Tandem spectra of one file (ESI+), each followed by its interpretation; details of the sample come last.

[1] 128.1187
Major, above 25% of base peak: 58.0657 [C3H8N+ (loss of C3H6N2)],59.0609 [C2H7N2+ (loss of C4H7N)],60.0449,70.0655 [C4H8N+ (loss of C2H6N2)],82.0654 [C5H8N+ (loss of CH6N2)],83.0606 [C4H7N2+ (loss of C2H7N)],86.0602,87.0555,88.0758,111.0920 [C6H11N2+ (loss of NH3)]. Moderate, 5-25%: 69.0339,70.0291,71.0495,81.0450,84.0446,84.0810 [C5H10N+ (loss of CH4N2)],85.0398,85.0762 [C4H9N2+ (loss of C2H5N)],86.0066,86.0965 [C5H12N+ (loss of CH2N2)],87.0918 [C4H11N2+ (loss of C2H3N)],100.0758,100.0871 [C4H10N3+ (loss of C2H4)],110.0604,111.0556,112.0759,112.0954,128.1187 [precursor]. Minor, below 5%: 55.0548 [C4H7+ (loss of C2H7N3)],56.0500 [C3H6N+ (loss of C3H8N2)],110.0715.
Assignment: Ion formula probably C6H14N3+. Another ion of the same compound would help confirm this. Confidence 0.78. Retention time: 6.7 min.

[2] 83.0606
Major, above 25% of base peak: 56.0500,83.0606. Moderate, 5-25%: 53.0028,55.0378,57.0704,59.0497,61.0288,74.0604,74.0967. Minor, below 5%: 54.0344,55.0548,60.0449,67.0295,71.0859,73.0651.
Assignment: Likely formula C4H6N2 ([M+H]+, ion C4H7N2+). Retention time: 6.6 min.

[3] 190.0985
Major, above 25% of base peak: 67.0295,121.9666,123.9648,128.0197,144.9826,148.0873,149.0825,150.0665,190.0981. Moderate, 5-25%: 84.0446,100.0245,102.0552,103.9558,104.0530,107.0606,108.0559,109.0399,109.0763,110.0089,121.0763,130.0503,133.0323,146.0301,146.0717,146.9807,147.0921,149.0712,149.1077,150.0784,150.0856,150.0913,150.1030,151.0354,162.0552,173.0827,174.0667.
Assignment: Ion formula probably C10H12N3O+. The call may need more than this one scan. Retention time: 6.6 min.

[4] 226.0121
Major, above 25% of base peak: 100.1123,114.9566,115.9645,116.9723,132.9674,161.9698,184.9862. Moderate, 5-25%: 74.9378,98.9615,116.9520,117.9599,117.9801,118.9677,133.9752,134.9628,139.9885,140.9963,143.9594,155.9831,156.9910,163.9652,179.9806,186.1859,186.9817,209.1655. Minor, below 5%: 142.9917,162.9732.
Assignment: Likely inorganic or metal-containing ion. Confidence 0.80. Retention time: 6.7 min.

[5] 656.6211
Major, above 25% of base peak: 60.0449 [C2H6NO+],264.2689 [C18H34N+],282.2796 [C18H36NO+],638.6091 [C40H80NO4+ (loss of H2O)]. Moderate, 5-25%: 56.0500 [C3H6N+],57.0704 [C4H9+],59.0497 [C3H7O+],67.0547 [C5H7+],69.0703 [C5H9+],71.0859 [C5H11+],81.0701 [C6H9+],83.0858 [C6H11+],86.0601 [C4H8NO+],93.0700 [C7H9+],95.0856 [C7H11+],97.1013 [C7H13+],105.0703 [C8H9+],109.1017 [C8H13+],121.1016,135.1174 [C10H15+],171.0144,252.2694 [C17H34N+],265.2530 [C18H33O+],265.2722,283.2828,300.2901 [C18H38NO2+],301.2937,639.6155. Minor, below 5%: 55.0548 [C4H7+],85.1013 [C6H13+],107.0858 [C8H11+],310.3112 [C20H40NO+],356.3531 [C22H46NO2+],358.3100 [C24H40NO+].
Assignment: Tentatively the lipid Cer 40:0;O4 (C40H81NO5, [M+H]+). Confidence 0.58. Retention time: 6.6 min.

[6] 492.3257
Major, above 25% of base peak: 251.0471 [C12H12O4P+],307.1097 [C16H20O4P+],363.1723 [C20H28O4P+],419.2350 [C24H36O4P+ (loss of C4H11N)]. Moderate, 5-25%: 57.0704 [C4H9+],308.1131,364.1761,420.2384,475.2975 [C28H44O4P+ (loss of NH3)]. Minor, below 5%: 252.0508,476.3011.
Assignment: Tentatively bis(2,4-ditert-butylphenyl) hydrogen phosphate, CC(C)(C)c1ccc(OP(=O)(O)Oc2ccc(C(C)(C)C)cc2C(C)(C)C)c(C(C)(C)C)c1 (C28H43O4P, [M+NH4]+). Class: Organic phosphoric acids and derivatives. Confidence 0.64. Retention time: 6.6 min.
Structure candidates for C28H43O4P [M+NH4]+, most likely first: 64% bis(2,4-ditert-butylphenyl) hydrogen phosphate, CC(C)(C)c1ccc(OP(=O)(O)Oc2ccc(C(C)(C)C)cc2C(C)(C)C)c(C(C)(C)C)c1; 4% bis(2,6-ditert-butylphenyl) hydrogen phosphate, CC(C)(C)c1cccc(C(C)(C)C)c1OP(=O)(O)Oc1c(C(C)(C)C)cccc1C(C)(C)C; 3% bis(3,5-ditert-butylphenyl) hydrogen phosphate, CC(C)(C)c1cc(OP(=O)(O)Oc2cc(C(C)(C)C)cc(C(C)(C)C)c2)cc(C(C)(C)C)c1; 29% other

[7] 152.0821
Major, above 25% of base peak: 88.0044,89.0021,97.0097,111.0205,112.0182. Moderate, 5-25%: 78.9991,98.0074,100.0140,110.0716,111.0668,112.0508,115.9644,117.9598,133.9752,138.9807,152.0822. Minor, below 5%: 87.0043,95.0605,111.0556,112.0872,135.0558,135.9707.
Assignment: Ion formula probably C7H10N3O+. This scan alone may not settle the call. Much of the strong signal is not assigned to this ion. Retention time: 6.7 min.

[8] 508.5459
Major, above 25% of base peak: 508.5473 [precursor]. Moderate, 5-25%: 57.0704 [C4H9+],254.2481 [C16H32NO+],282.2794 [C18H36NO+],284.2953 [C18H38NO+]. Minor, below 5%: 60.0449 [C2H6NO+],69.0702 [C5H9+],71.0859 [C5H11+],81.0701 [C6H9+],85.1014 [C6H13+],89.0599,93.0699 [C7H9+],133.0864,226.2168 [C14H28NO+],252.0502,253.0533,253.2642,254.9989,255.2520,268.9787,271.2749,281.2956,283.2826,285.2983,299.3058,307.1083,308.1125,309.1153,309.3266,310.3111 [C20H40NO+],364.1762,365.1784,401.7933,421.2411,466.5351 [C32H68N+ (loss of C2H2O)],467.5392.
Assignment: Ion formula probably C34H70NO+. The call may need more than this one scan. Confidence 0.61. Retention time: 6.7 min.
Structure candidates for C34H69NO [M+H]+, most likely first: 8% CCCCCCCCCCCCCCCCCCCCCCCCCCCCCCCCNC(C)=O (in silico); 7% N,N-dihexadecylacetamide, CCCCCCCCCCCCCCCCN(CCCCCCCCCCCCCCCC)C(C)=O; 85% other

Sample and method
Organism or sample type: Mus musculus
MS platform: Q Exactive
Preparation in this study: Fecal extracts analysed by untargeted LC-MS/MS on a Q Exactive; raw data converted to mzXML and processed with GNPS and MZmine feature detection.
Material: feces
Dataset: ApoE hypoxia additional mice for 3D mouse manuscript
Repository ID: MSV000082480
